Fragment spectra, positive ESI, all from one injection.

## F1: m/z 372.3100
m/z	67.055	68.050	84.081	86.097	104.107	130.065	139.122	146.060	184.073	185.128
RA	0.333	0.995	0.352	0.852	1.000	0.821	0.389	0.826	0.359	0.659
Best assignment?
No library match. Ranked ion formulas (unconfirmed): C21H42NO4+ 0.50. By mass alone: 104.107 C5H14NO+, 86.097 C5H12N+, 84.081 C5H10N+, 68.050 C4H6N+, 67.055 C5H7+. It comes off at 241 s.

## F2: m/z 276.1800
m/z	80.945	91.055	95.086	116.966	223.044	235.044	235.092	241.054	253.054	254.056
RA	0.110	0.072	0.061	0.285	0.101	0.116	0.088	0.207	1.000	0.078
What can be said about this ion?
Ion formula probably C13H26NO5+. The call may need more than this one scan. Much of the strong signal is not assigned to this ion. It comes off at 241 s.

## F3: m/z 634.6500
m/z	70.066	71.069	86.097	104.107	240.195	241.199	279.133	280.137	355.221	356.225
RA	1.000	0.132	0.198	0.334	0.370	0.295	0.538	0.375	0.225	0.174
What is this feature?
Ion formula probably C42H84NO2+. It comes off at 241 s.

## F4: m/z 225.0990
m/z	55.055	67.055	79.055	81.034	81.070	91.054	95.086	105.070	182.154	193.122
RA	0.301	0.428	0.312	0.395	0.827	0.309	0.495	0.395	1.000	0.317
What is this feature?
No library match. Formula: undetermined. By mass alone: 105.070 C8H9+, 95.086 C7H11+, 91.054 C7H7+, 81.070 C6H9+, 79.055 C6H7+, 67.055 C5H7+, 55.055 C4H7+. It comes off at 241 s.

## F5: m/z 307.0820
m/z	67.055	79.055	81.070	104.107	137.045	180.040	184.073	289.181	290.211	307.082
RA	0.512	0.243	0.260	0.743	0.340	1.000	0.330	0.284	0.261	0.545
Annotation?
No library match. Formula: undetermined. By mass alone: 104.107 C5H14NO+, 81.070 C6H9+, 79.055 C6H7+, 67.055 C5H7+. It comes off at 241 s.

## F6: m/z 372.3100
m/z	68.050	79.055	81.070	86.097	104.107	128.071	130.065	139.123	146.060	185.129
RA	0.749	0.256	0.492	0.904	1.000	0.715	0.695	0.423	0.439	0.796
ann	C4H6N+	C6H7+	C6H9+	C5H12N+	C5H14NO+	C6H10NO2+	C9H8N+	-	-	-
Which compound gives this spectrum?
Ion formula C21H42NO4+; adduct and structure open. Likely class: Fatty Acyls. This scan alone may not settle the call. (p = 0.90). It comes off at 242 s.

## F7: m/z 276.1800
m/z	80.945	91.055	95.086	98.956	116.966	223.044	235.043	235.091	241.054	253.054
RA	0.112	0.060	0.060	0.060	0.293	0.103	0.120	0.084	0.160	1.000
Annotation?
Ion formula probably C13H26NO5+. The call may need more than this one scan. Much of the strong signal is not assigned to this ion. It comes off at 242 s.

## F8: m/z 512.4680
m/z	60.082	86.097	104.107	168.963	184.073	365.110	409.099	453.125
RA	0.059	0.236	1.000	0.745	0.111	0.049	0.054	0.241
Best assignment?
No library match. Formula: undetermined. By mass alone: 104.107 C5H14NO+, 86.097 C5H12N+, 60.082 C3H10N+. It comes off at 242 s.

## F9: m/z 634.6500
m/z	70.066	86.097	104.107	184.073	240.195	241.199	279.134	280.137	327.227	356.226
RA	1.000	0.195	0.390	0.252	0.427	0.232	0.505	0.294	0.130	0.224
ann	C4H8N+	C5H12N+	C5H14NO+	-	C14H26NO2+	-	-	-	-	-
What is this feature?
Ion formula probably C42H84NO2+. (p = 0.64). It comes off at 242 s.

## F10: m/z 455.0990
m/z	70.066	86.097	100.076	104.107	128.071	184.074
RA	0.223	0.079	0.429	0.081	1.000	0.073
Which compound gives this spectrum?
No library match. Formula: undetermined. By mass alone: 104.107 C5H14NO+, 86.097 C5H12N+, 70.066 C4H8N+. It comes off at 243 s.

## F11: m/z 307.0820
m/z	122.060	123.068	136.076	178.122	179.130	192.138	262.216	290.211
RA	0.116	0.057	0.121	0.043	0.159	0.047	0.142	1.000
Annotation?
Ion formula probably C15H15O7+. This scan alone may not settle the call. It comes off at 243 s.

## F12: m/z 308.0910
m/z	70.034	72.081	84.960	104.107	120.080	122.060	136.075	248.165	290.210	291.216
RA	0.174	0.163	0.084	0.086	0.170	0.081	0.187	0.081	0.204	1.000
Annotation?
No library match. Formula: undetermined. By mass alone: 104.107 C5H14NO+, 72.081 C4H10N+. It comes off at 243 s.

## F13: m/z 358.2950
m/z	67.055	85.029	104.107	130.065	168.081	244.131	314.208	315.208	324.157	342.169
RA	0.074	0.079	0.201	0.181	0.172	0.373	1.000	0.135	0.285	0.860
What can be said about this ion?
Ion formula probably C20H40NO4+. This scan alone may not settle the call. Much of the strong signal is not assigned to this ion. It comes off at 243 s.

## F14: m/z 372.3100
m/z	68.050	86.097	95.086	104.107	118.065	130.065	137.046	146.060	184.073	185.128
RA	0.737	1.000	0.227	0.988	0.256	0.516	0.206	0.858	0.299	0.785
ann	C4H6N+	C5H12N+	C7H11+	C5H14NO+	C8H8N+	C9H8N+	-	-	-	-
What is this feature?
Ion formula probably C21H42NO4+. This scan alone may not settle the call. (p = 0.88). It comes off at 243 s.

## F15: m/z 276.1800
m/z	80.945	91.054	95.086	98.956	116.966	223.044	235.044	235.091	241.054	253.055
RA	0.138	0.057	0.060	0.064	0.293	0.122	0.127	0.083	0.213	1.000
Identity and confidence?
Ion formula probably C13H26NO5+. The call may need more than this one scan. Much of the strong signal is not assigned to this ion. It comes off at 243 s.

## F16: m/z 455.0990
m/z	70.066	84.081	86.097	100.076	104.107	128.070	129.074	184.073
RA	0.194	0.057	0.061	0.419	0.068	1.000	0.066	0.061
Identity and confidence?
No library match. Formula: undetermined. By mass alone: 104.107 C5H14NO+, 86.097 C5H12N+, 84.081 C5H10N+, 70.066 C4H8N+. It comes off at 244 s.

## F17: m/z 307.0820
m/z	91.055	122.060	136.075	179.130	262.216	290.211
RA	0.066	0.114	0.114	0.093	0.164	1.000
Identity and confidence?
Ion formula probably C15H15O7+. This scan alone may not settle the call. It comes off at 244 s.

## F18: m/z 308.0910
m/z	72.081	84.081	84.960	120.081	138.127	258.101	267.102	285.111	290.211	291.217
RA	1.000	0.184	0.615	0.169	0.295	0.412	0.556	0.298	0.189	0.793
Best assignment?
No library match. Formula: undetermined. By mass alone: 84.081 C5H10N+, 72.081 C4H10N+. It comes off at 244 s.

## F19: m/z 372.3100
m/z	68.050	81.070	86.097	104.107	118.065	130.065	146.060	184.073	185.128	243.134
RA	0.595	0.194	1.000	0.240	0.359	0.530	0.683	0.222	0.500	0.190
ann	C4H6N+	C6H9+	C5H12N+	C5H14NO+	C8H8N+	C9H8N+	-	-	-	-
What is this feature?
Ion formula C21H42NO4+; adduct and structure open. This scan alone may not settle the call. (p = 0.93). It comes off at 244 s.

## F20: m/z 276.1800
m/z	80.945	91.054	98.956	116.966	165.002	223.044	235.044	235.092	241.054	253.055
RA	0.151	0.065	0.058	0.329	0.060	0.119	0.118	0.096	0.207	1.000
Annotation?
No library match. Formula: undetermined. By mass alone: 91.054 C7H7+. It comes off at 245 s.

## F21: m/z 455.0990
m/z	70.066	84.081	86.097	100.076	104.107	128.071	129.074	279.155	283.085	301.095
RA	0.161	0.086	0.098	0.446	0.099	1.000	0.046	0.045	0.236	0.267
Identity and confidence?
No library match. Formula: undetermined. By mass alone: 104.107 C5H14NO+, 86.097 C5H12N+, 84.081 C5H10N+, 70.066 C4H8N+. It comes off at 245 s.

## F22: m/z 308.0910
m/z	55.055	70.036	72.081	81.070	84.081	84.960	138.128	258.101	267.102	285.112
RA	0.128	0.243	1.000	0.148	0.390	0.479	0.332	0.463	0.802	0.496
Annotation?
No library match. Formula: undetermined. By mass alone: 84.081 C5H10N+, 81.070 C6H9+, 72.081 C4H10N+, 55.055 C4H7+. It comes off at 245 s.

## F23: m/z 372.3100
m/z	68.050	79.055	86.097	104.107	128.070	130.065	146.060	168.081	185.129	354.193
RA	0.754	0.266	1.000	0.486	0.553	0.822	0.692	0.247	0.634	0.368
ann	C4H6N+	C6H7+	C5H12N+	C5H14NO+	C6H10NO2+	C9H8N+	-	-	-	-
What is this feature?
Ion formula probably C21H42NO4+. This scan alone may not settle the call. (p = 0.89). It comes off at 246 s.

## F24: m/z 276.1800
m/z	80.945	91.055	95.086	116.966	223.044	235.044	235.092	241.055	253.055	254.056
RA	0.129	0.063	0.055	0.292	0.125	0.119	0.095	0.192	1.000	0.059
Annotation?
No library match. Formula: undetermined. By mass alone: 95.086 C7H11+, 91.055 C7H7+. It comes off at 246 s.

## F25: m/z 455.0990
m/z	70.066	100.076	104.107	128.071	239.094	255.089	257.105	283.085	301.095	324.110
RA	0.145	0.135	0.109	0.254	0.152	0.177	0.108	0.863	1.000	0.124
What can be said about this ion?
Reads as metal adduct ion. (p = 0.50). It comes off at 246 s.

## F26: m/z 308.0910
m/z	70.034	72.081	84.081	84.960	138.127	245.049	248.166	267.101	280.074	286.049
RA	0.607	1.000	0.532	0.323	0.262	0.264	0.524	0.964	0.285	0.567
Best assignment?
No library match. Formula: undetermined. By mass alone: 84.081 C5H10N+, 72.081 C4H10N+. It comes off at 246 s.

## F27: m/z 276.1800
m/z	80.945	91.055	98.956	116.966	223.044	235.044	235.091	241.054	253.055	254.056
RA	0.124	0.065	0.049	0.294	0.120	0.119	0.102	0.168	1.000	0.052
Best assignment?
Ion formula probably C13H26NO5+. The call may need more than this one scan. Much of the strong signal is not assigned to this ion. It comes off at 247 s.

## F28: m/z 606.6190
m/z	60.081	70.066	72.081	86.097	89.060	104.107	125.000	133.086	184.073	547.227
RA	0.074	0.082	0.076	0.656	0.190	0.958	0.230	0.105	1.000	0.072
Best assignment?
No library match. Formula: undetermined. By mass alone: 104.107 C5H14NO+, 89.060 C4H9O2+, 86.097 C5H12N+, 72.081 C4H10N+, 70.066 C4H8N+, 60.081 C3H10N+. It comes off at 247 s.

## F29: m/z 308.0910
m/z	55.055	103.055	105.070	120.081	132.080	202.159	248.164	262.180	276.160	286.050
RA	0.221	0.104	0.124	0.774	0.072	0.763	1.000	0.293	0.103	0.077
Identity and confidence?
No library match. Formula: undetermined. By mass alone: 105.070 C8H9+, 103.055 C8H7+, 55.055 C4H7+. It comes off at 248 s.

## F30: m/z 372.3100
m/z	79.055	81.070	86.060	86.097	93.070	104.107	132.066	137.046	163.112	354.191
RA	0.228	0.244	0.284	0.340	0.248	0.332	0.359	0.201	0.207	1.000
ann	C6H7+	C6H9+	C4H8NO+	C5H12N+	C7H9+	C5H14NO+	C5H10NO3+	-	C11H15O+	-
Identity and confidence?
Ion formula C21H42NO4+; adduct and structure open. This scan alone may not settle the call. (p = 0.93). It comes off at 248 s.

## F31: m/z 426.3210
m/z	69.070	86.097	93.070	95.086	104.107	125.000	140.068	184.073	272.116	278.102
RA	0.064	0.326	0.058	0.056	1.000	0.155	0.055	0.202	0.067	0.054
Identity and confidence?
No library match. Formula: undetermined. By mass alone: 104.107 C5H14NO+, 95.086 C7H11+, 93.070 C7H9+, 86.097 C5H12N+, 69.070 C5H9+. It comes off at 249 s.

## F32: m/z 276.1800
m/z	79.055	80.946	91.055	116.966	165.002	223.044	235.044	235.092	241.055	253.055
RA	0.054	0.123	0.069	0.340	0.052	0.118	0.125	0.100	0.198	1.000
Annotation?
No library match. Formula: undetermined. By mass alone: 91.055 C7H7+, 79.055 C6H7+. It comes off at 249 s.

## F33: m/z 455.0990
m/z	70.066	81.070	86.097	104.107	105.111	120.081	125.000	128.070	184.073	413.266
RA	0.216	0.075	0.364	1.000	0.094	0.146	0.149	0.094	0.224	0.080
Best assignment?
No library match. Formula: undetermined. By mass alone: 120.081 C8H10N+, 104.107 C5H14NO+, 86.097 C5H12N+, 81.070 C6H9+, 70.066 C4H8N+. It comes off at 250 s.

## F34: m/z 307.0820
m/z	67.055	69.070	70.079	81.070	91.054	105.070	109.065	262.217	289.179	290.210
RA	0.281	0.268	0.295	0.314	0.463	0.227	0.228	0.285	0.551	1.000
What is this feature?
Ion formula C16H11N4O3+; adduct and structure open. This scan alone may not settle the call. It comes off at 250 s.

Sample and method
Organism: Papio
Acquired on: Q Exactive
Preparation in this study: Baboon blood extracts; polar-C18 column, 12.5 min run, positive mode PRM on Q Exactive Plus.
Material: blood
Method: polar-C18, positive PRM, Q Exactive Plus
Project: Massive UTEP BB Pos PRM 04192019
Repository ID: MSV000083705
